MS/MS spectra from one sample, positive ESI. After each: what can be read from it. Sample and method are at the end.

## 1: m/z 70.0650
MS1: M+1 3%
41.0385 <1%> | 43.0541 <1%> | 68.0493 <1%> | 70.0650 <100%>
Neutral losses: HCN to 43.0541. Main product ions: 43.0541 C3H7+, 41.0385 C3H5+. Ion formula C4H8N+; adduct and structure open. May be an in-source fragment. Confidence 0.99. RT 5.7 min. Energy setting: 50.

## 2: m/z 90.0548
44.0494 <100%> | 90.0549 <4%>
Neutral losses: CH2O2 to 44.0494. Likely formula C3H7NO2 ([M+H]+, ion C3H8NO2+). A better scan would help confirm this. Confidence 0.78. RT 5.7 min. Energy setting: 50.
Possible structures for C3H7NO2 [M+H]+ (probability): Alanine, CC(N)C(=O)O: 0.31 | beta-Alanine, NCCC(=O)O: 0.03 | Sarcosine, CNCC(=O)O: 0.03 | none of these: 0.63

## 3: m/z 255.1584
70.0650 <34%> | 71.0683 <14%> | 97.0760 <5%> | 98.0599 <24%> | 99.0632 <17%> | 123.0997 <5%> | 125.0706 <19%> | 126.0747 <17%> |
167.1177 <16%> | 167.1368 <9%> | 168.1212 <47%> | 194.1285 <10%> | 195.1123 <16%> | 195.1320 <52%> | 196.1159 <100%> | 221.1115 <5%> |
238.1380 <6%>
Small ions: 97.0760 C5H9N2+, 70.0650 C4H8N+. Formula: undetermined. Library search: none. The spectrum may be mixed. RT 5.7 min. Energy setting: 50.

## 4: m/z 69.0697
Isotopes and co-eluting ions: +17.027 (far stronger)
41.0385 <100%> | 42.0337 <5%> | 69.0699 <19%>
Neutral losses: C2H4 to 41.0385. Tentative composition C5H9+. Confidence 0.88. RT 5.7 min. Energy setting: 50.
Possible structures for C5H10O [M+H-H2O]+ (probability): 2-methyl-3-buten-2-ol, C=CC(C)(C)O: 0.11 | PRENOL, CC(C)=CCO: 0.04 | none of these: 0.85

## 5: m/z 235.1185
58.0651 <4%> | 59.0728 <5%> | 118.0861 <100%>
[M+H]+ of C11H14N4O2, probably Cyclo(his-pro), O=C1C(Cc2cnc[nH]2)N=C(O)C2CCCN12. A better scan would help confirm this. Confidence 0.81. The spectrum may be mixed. RT 5.7 min. Energy setting: 50.
Possible structures for C11H14N4O2 [M+H]+ (probability): Cyclo(his-pro), O=C1C(Cc2cnc[nH]2)N=C(O)C2CCCN12: 0.81 | none of these: 0.19

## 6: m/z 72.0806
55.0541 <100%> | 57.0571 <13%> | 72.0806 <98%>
Neutral losses: NH3 to 55.0541. Ion formula C4H10N+; adduct and structure open. Confidence 1.00. RT 5.7 min. Energy setting: 50.

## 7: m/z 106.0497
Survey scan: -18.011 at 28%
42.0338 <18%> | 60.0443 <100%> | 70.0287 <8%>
Neutral losses: CH2O2 to 60.0443, CH2O2 + H2O to 42.0338. Peaks explained: 70.0287 C3H4NO+, 60.0443 C2H6NO+, 42.0338 C2H4N+. Ion formula C3H8NO3+; adduct and structure open. Class: Carboxylic acids and derivatives. May be an in-source fragment. Confidence 1.00. RT 5.7 min. Energy setting: 50.

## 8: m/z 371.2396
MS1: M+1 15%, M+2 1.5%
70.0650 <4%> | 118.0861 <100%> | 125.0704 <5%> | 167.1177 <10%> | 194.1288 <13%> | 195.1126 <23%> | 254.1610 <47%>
Tentative formulas, best first: C16H31N6O4+, score 0.59. Top candidate: [M+H]+ of C16H30N6O4. If C16H31N6O4+: assigned ions: 254.1610 C11H20N5O2+, 195.1126 C10H15N2O2+, 118.0861 C5H12NO2+. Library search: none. RT 5.7 min. Energy setting: 50.

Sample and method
Organism or sample type: Escherichia coli
Acquired on: Thermo Orbitrap Exploris 240
Sample: time: 4 h; strain: clinical isolate; treatment: untreated growth control; material: culture supernatant
Dataset: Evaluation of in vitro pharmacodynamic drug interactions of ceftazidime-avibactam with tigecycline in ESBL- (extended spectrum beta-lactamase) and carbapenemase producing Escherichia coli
